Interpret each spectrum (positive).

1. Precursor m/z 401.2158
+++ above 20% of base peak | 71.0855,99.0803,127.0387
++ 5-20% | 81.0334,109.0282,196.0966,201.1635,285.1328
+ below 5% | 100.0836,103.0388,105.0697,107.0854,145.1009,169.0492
Likely formula C20H32O8 ([M+H]+, ion C20H33O8+). It comes off at 461 s.

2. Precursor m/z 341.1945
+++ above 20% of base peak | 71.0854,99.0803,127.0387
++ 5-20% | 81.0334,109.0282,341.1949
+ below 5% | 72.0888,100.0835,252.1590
Fragments with one fitting formula: 127.0387 C6H7O3+, 109.0282 C6H5O2+, 99.0803 C6H11O+, 81.0334 C5H5O+, 71.0854 C5H11+. Formula candidates: C18H29O6+ 0.61. It comes off at 461 s.

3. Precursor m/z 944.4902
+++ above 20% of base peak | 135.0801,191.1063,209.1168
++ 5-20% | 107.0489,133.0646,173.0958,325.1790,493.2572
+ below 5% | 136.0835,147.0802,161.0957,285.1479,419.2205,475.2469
Likely formula C57H66O11 ([M+NH4]+, ion C57H70NO11+). It comes off at 458 s.
Chance of each structure for C57H66O11 [M+NH4]+: 0.16 CC(C)(c1ccc(OCC(O)CO)cc1)c1ccc(OCC(O)COc2ccc(C(C)(C)c3ccc(OCC(O)COc4ccc(C(C)(C)c5ccc(OCC6CO6)cc5)cc4)cc3)cc2)cc1 (in silico); 0.84 other

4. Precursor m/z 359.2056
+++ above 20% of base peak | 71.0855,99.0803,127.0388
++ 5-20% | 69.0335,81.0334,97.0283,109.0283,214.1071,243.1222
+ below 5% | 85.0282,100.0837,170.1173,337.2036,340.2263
Tentative composition C18H31O7+. A better scan would help confirm this. It comes off at 456 s.

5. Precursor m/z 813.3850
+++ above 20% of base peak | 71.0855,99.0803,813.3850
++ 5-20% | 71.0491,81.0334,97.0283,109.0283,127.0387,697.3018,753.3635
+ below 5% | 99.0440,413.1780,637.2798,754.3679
Losses from the precursor: C2H4O2 to 753.3635. Likely formula C38H62O17 ([M+Na]+, ion C38H62NaO17+). It comes off at 470 s.

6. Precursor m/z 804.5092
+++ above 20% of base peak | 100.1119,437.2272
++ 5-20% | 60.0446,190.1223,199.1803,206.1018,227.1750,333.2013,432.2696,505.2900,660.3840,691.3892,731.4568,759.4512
Losses from the precursor: C2H7N to 759.4512. Fragments with one fitting formula: 100.1119 C6H14N+, 60.0446 C2H6NO+. It comes off at 455 s.

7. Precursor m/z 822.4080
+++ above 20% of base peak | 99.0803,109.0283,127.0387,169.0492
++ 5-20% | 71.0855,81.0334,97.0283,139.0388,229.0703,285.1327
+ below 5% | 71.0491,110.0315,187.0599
Likely formula C38H60O18 ([M+NH4]+, ion C38H64NO18+). It comes off at 470 s.

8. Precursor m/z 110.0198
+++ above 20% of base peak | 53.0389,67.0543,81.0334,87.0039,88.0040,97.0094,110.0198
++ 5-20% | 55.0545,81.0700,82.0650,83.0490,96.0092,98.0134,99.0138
Likely magnesium adduct ion: MgC2H4N3O+. A better scan would help confirm this. It comes off at 464 s.

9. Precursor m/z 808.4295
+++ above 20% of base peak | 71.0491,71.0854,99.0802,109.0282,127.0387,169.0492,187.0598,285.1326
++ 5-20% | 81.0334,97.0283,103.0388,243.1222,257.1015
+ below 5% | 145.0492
Likely formula C38H62O17 ([M+NH4]+, ion C38H66NO17+). It comes off at 460 s.

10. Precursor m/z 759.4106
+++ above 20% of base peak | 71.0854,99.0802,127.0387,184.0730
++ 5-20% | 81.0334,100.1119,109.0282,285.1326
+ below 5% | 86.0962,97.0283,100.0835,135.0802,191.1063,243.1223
Fragments with one fitting formula: 127.0387 C6H7O3+, 109.0282 C6H5O2+, 100.1119 C6H14N+, 99.0802 C6H11O+, 81.0334 C5H5O+, 71.0854 C5H11+. It comes off at 462 s.

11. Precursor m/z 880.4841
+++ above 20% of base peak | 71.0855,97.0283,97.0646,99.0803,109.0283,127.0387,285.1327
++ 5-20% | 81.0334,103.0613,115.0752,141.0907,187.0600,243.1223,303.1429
Tentative composition C42H74NO18+. It comes off at 464 s.

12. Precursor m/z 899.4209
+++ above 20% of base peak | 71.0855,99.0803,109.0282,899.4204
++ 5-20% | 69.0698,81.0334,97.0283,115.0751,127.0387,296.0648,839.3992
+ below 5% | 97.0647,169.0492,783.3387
Losses from the precursor: C2H4O2 to 839.3992. Tentative composition C42H68NaO19+. It comes off at 457 s.

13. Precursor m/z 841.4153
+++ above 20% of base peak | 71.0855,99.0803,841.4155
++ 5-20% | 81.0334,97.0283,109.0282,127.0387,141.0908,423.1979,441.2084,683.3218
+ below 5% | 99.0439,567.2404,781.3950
Losses from the precursor: C2H4O2 to 781.3950. Tentative composition C40H66NaO17+. It comes off at 465 s.

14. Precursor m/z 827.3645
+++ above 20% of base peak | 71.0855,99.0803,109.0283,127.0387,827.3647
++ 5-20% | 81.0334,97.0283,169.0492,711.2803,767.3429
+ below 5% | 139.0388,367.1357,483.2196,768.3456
Losses from the precursor: C2H4O2 to 767.3429. Likely formula C38H60O18 ([M+Na]+, ion C38H60NaO18+). It comes off at 471 s.

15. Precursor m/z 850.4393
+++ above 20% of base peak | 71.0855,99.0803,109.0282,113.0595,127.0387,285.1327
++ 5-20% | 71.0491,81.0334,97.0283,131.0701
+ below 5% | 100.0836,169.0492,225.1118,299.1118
Fragments with one fitting formula: 127.0387 C6H7O3+, 113.0595 C6H9O2+, 109.0282 C6H5O2+, 99.0803 C6H11O+, 97.0283 C5H5O2+, 81.0334 C5H5O+, 71.0855 C5H11+, 71.0491 C4H7O+. It comes off at 470 s.

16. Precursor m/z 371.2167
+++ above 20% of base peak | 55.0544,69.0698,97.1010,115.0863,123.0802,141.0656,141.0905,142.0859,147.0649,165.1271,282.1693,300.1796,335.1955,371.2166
Losses from the precursor: 2 H2O to 335.1955. Fragments with one fitting formula: 165.1271 C11H17O+, 147.0649 C6H11O4+, 142.0859 C7H12NO2+, 141.0905 C8H13O2+, 141.0656 C6H9N2O2+, 123.0802 C8H11O+, 97.1010 C7H13+, 55.0544 C4H7+. Formula candidates: C18H31N2O6+ 0.79. If right, neutral C18H30N2O6, [M+H]+. It comes off at 463 s.

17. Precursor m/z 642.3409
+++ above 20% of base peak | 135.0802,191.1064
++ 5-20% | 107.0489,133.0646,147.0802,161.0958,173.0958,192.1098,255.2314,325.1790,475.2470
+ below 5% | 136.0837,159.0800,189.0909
[M+NH4]+ of C39H44O7, probably CC(C)(c1ccc(OCC(O)COc2ccc(C(C)(C)c3ccc(OCC4CO4)cc3)cc2)cc1)c1ccc(OCC2CO2)cc1. It comes off at 456 s.
Chance of each structure for C39H44O7 [M+NH4]+: 0.70 CC(C)(c1ccc(OCC(O)COc2ccc(C(C)(C)c3ccc(OCC4CO4)cc3)cc2)cc1)c1ccc(OCC2CO2)cc1; 0.30 other

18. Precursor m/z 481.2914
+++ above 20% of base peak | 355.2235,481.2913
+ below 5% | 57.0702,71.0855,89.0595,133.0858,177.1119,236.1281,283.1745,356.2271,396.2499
Likely formula C28H42O5 ([M+Na]+, ion C28H42NaO5+). It comes off at 455 s.
Chance of each structure for C28H42O5 [M+Na]+: 0.23 Chaxine B, CC(C)C(C)C=CC(C)C1CCC2C(=CC(=O)OC3(C)CCC(O)CC3=O)C(=O)CCC21C; 0.77 other

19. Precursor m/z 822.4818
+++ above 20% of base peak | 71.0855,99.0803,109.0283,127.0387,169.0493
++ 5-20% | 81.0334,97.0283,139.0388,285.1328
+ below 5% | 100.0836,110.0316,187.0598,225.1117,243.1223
Fragments with one fitting formula: 169.0493 C8H9O4+, 139.0388 C7H7O3+, 127.0387 C6H7O3+, 109.0283 C6H5O2+, 99.0803 C6H11O+, 97.0283 C5H5O2+, 81.0334 C5H5O+, 71.0855 C5H11+. It comes off at 461 s.

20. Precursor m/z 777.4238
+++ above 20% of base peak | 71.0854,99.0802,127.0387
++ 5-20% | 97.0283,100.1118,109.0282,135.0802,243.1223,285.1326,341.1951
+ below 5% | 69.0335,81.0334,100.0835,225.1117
Tentative composition C38H65O16+. Another ion of the same compound would help confirm this. It comes off at 461 s.

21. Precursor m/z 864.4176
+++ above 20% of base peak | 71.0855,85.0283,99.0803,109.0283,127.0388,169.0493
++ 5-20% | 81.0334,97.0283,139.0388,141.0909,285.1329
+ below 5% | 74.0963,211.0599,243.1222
[M+NH4]+ of C40H62O19; a weak lead is CCC(C)CC(=O)OC1C(COC(C)=O)OC(OC2(COC(C)=O)OC(COC(C)=O)C(OC(C)=O)C2OC(C)=O)C(OC(=O)CC(C)CC)C1OC(=O)CC(C)CC or something close to it. It comes off at 468 s.

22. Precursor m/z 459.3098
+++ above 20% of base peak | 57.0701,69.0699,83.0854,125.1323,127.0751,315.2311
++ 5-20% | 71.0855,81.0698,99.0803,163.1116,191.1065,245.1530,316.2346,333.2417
[M+H]+ of C28H42O5; a weak lead is Chaxine B, CC(C)C(C)C=CC(C)C1CCC2C(=CC(=O)OC3(C)CCC(O)CC3=O)C(=O)CCC21C or something close to it. It comes off at 455 s.
Chance of each structure for C28H42O5 [M+H]+: 0.38 Chaxine B, CC(C)C(C)C=CC(C)C1CCC2C(=CC(=O)OC3(C)CCC(O)CC3=O)C(=O)CCC21C; 0.22 CC(C)C(C)C=CC(C)C1CCC2C(=CC(=O)OC3CCC(C)(O)C(=O)C3)C(=O)CCC21C; 0.40 other

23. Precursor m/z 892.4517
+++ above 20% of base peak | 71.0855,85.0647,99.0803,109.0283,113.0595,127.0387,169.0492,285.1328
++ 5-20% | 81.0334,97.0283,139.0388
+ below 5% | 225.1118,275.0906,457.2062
Tentative composition C42H70NO19+. It comes off at 456 s.

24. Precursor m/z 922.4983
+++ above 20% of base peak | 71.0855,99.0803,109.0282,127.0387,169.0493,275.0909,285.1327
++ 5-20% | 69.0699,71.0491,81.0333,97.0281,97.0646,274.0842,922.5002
Fragments with one fitting formula: 169.0493 C8H9O4+, 127.0387 C6H7O3+, 109.0282 C6H5O2+, 99.0803 C6H11O+, 97.0646 C6H9O+, 97.0281 C5H5O2+, 81.0333 C5H5O+, 71.0855 C5H11+. It comes off at 466 s.

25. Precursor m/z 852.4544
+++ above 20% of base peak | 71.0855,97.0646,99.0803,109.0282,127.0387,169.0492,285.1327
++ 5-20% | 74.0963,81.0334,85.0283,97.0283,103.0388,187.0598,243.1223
Fragments with one fitting formula: 169.0492 C8H9O4+, 127.0387 C6H7O3+, 109.0282 C6H5O2+, 99.0803 C6H11O+, 97.0646 C6H9O+, 97.0283 C5H5O2+, 74.0963 C4H12N+, 71.0855 C5H11+. It comes off at 460 s.

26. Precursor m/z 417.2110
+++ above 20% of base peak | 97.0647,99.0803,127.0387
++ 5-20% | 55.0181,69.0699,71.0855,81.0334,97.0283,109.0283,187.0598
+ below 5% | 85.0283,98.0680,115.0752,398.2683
Tentative composition C20H33O9+. It comes off at 463 s.

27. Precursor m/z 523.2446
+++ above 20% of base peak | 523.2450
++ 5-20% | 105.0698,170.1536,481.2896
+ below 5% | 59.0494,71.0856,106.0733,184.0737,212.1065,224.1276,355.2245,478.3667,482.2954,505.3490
Composition C29H40KO6+; not identified further. Another ion of the same compound would help confirm this. It comes off at 459 s.

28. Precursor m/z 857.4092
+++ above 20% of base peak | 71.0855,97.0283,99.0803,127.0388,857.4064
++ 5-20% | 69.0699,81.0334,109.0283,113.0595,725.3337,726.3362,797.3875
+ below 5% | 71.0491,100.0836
Losses from the precursor: C2H4O2 to 797.3875. Fragments with one fitting formula: 127.0388 C6H7O3+, 113.0595 C6H9O2+, 109.0283 C6H5O2+, 99.0803 C6H11O+, 97.0283 C5H5O2+, 81.0334 C5H5O+, 71.0855 C5H11+, 69.0699 C5H9+. It comes off at 471 s.

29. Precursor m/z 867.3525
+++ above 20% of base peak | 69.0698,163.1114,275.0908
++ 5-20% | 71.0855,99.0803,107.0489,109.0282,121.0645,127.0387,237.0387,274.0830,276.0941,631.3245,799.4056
Fragments with one fitting formula: 163.1114 C11H15O+, 127.0387 C6H7O3+, 121.0645 C8H9O+, 109.0282 C6H5O2+, 107.0489 C7H7O+, 99.0803 C6H11O+, 71.0855 C5H11+, 69.0698 C5H9+. It comes off at 464 s.

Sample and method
Sample origin: Alternaria
Instrument: Q Exactive
Study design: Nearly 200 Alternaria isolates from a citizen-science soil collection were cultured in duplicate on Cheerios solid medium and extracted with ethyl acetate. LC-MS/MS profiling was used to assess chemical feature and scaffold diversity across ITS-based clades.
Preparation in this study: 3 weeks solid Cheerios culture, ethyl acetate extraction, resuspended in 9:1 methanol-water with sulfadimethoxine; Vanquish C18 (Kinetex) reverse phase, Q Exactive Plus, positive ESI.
Extract: ethyl acetate
Material: fungal culture extract
Method: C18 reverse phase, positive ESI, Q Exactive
Time: 3 weeks
Title: Chemical and Genetic Fungal Diversity
MassIVE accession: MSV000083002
